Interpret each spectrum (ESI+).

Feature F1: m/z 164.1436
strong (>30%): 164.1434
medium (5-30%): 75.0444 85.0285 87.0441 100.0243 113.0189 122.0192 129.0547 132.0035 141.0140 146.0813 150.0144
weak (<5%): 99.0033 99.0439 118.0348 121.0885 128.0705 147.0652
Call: Best ion formula, uncertain: C11H18N+. Elutes at 0.7 min.

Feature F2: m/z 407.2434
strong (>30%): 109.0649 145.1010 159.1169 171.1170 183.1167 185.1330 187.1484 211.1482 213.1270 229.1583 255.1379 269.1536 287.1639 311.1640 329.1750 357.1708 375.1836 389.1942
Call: Best ion formula, uncertain: C23H35O6+. Confidence 0.81. Elutes at 8.9 min.
Annotated peaks: 109.0649 C7H9O+ | 145.1010 C11H13+ | 159.1169 C12H15+ | 171.1170 C13H15+ | 183.1167 C14H15+ | 185.1330 C14H17+ | 187.1484 C14H19+ | 211.1482 C16H19+ (C7H16O6 lost) | 213.1270 C15H17O+ (C8H18O5 lost) | 229.1583 C16H21O+ (C7H14O5 lost) | 287.1639 C18H23O3+ (C5H12O3 lost) | 311.1640 C20H23O3+ (C3H12O3 lost) | 329.1750 C20H25O4+ (C3H10O2 lost)

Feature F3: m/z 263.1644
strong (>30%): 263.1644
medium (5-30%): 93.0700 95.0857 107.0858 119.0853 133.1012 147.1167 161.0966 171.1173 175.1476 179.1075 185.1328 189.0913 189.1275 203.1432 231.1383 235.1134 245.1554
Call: Composition C16H23O3+; not identified further. Confidence 1.00. Elutes at 10.2 min.
Annotated peaks: 93.0700 C7H9+ (C9H14O3 lost) | 95.0857 C7H11+ (C9H12O3 lost) | 107.0858 C8H11+ (C8H12O3 lost) | 119.0853 C9H11+ (C7H12O3 lost) | 133.1012 C10H13+ (C6H10O3 lost) | 147.1167 C11H15+ (C5H8O3 lost) | 161.0966 C11H13O+ (C5H10O2 lost) | 171.1173 C13H15+ (C3H8O3 lost) | 175.1476 C13H19+ (C3H4O3 lost) | 179.1075 C11H15O2+ (C5H8O lost) | 185.1328 C14H17+ (C2H6O3 lost) | 189.0913 C12H13O2+ (C4H10O lost) | 189.1275 C13H17O+ (C3H6O2 lost) | 203.1432 C14H19O+ (C2H4O2 lost) | 231.1383 C15H19O2+ (CH4O lost) | 263.1644 C16H23O3+ precursor

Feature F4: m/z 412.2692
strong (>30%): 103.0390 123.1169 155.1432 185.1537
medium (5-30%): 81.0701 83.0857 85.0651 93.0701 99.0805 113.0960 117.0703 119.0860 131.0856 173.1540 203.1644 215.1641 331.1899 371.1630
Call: C22H38NO6+; most likely C22H34O6 as [M+NH4]+. No structure assigned. Confidence 0.85. Elutes at 10.4 min.
Annotated peaks: 81.0701 C6H9+ | 83.0857 C6H11+ | 85.0651 C5H9O+ | 93.0701 C7H9+ | 99.0805 C6H11O+ | 103.0390 C4H7O3+ | 113.0960 C7H13O+ | 117.0703 C9H9+ | 119.0860 C9H11+ | 123.1169 C9H15+ | 131.0856 C10H11+ | 155.1432 C10H19O+ | 173.1540 C10H21O2+ | 185.1537 C11H21O2+ | 203.1644 C11H23O3+ | 215.1641 C12H23O3+ (C10H15NO3 lost) | 331.1899 C20H27O4+ (C2H11NO2 lost)

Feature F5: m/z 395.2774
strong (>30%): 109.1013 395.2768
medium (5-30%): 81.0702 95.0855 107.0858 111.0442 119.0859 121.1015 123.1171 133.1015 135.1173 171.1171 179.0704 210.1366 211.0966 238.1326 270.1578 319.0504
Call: Small ions: 171.1171 C13H15+, 135.1173 C10H15+, 133.1015 C10H13+, 123.1171 C9H15+, 121.1015 C9H13+, 119.0859 C9H11+, 111.0442 C6H7O2+, 109.1013 C8H13+, 107.0858 C8H11+, 95.0855 C7H11+, 81.0702 C6H9+. No confident formula. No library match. Elutes at 10.5 min.

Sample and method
Source given for the study: environmental samples
MS platform: Q Exactive
Study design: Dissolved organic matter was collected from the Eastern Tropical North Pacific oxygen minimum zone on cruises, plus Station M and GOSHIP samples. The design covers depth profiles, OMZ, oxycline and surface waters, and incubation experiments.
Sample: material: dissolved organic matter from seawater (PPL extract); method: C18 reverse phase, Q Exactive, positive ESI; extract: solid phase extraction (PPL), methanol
Data set: Lab ETNP 2017 and 2018
